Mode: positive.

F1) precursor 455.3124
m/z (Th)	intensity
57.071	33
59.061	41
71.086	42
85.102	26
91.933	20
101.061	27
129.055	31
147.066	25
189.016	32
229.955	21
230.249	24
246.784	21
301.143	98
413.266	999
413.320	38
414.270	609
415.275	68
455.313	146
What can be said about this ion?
Ion formula probably C27H44NaO4+. Elutes at 535 s.
Annotated peaks: 71.086 C5H11+ | 301.143 C16H22NaO4+ (C11H22 lost) | 413.266 C24H38NaO4+ (C3H6 lost) | 455.313 C27H44NaO4+ (precursor)
Structure candidates for C27H44O4 [M+Na]+, most likely first: 1-O-hexadecyl 2-O-propan-2-yl benzene-1,2-dicarboxylate, CCCCCCCCCCCCCCCCOC(=O)c1ccccc1C(=O)OC(C)C: 29% | not listed: 71%

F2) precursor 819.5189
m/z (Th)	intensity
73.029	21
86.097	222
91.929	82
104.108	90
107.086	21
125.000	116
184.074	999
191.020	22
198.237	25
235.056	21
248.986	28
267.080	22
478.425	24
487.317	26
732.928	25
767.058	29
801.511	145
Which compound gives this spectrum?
Mass differences fit H2O to 801.511. Low-mass fragments fit 104.108 C5H14NO+, 86.097 C5H12N+. Elutes at 536 s.

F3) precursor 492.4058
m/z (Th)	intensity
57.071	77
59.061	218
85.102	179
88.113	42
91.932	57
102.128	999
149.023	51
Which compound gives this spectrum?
Ion formula probably C30H54NO4+. Elutes at 540 s.
Annotated peaks: 57.071 C4H9+ | 85.102 C6H13+ | 149.023 C8H5O3+

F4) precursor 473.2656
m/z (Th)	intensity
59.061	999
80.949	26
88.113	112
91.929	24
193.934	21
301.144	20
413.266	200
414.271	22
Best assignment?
Low-mass fragments fit 88.113 C5H14N+, 59.061 C2H7N2+. Elutes at 542 s.

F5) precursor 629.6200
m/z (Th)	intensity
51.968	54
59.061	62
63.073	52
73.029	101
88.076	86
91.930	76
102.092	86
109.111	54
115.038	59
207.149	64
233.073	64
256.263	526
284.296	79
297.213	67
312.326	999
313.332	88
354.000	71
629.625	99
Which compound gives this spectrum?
Low-mass fragments fit 88.076 C4H10NO+, 73.029 C3H5O2+, 59.061 C2H7N2+. Formula candidates: C38H81N2O4+ 0.18. Elutes at 550 s.

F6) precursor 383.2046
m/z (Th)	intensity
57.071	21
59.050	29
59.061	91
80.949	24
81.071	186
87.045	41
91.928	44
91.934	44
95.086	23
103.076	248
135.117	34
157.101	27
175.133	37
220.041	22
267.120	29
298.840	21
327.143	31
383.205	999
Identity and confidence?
Likely Tributyl citrate, CCCCOC(=O)CC(O)(CC(=O)OCCCC)C(=O)OCCCC (C18H32O7, [M+Na]+). This scan alone may not settle the call. Elutes at 552 s.
Annotated peaks: 57.071 C4H9+ (piece *CCCC) | 59.050 C3H7O+ | 81.071 C6H9+ | 87.045 C4H7O2+ | 95.086 C7H11+ | 103.076 C5H11O2+ (piece *C(=O)OCCCC) | 135.117 C10H15+ | 157.101 C12H13+ | 175.133 C9H19O3+ | 267.120 C12H20NaO5+ (C6H12O2 lost) | 327.143 C14H24NaO7+ (C4H8 lost) | 383.205 C18H32NaO7+ (precursor)
Structure candidates for C18H32O7 [M+Na]+, most likely first: Tributyl citrate, CCCCOC(=O)CC(O)(CC(=O)OCCCC)C(=O)OCCCC: 72% | not listed: 28%

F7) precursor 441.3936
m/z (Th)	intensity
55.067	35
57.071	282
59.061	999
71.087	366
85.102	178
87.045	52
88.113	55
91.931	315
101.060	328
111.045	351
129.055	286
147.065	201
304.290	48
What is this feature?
Ion C27H53O4+, likely [M+H]+ of C27H52O4; structure open. Elutes at 554 s.
Annotated peaks: 57.071 C4H9+ | 71.087 C5H11+ | 85.102 C6H13+ | 87.045 C4H7O2+ | 101.060 C5H9O2+ | 111.045 C6H7O2+ | 129.055 C6H9O3+ | 147.065 C6H11O4+
Structure candidates for C27H52O4 [M+H]+, most likely first: CCCCCCCCCCCCCOC(=O)CCCCC(=O)OCCCCCCCC (in silico): 14% | not listed: 86%

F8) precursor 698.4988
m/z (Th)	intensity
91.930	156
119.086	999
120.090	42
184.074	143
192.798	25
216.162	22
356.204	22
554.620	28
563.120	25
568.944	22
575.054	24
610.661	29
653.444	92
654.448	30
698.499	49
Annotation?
Low-mass fragments fit 119.086 C9H11+. Formula candidates: C42H68NO7+ 0.24. Elutes at 555 s.

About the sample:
Species: Homo sapiens
MS platform: Q-Exactive
Study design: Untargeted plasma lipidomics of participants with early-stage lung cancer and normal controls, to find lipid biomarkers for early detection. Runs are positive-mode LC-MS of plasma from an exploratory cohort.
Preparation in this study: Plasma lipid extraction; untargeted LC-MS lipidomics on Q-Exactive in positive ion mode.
Method: positive mode LC-MS, Q-Exactive
Material: plasma
Clinical group: early-stage lung cancer
Data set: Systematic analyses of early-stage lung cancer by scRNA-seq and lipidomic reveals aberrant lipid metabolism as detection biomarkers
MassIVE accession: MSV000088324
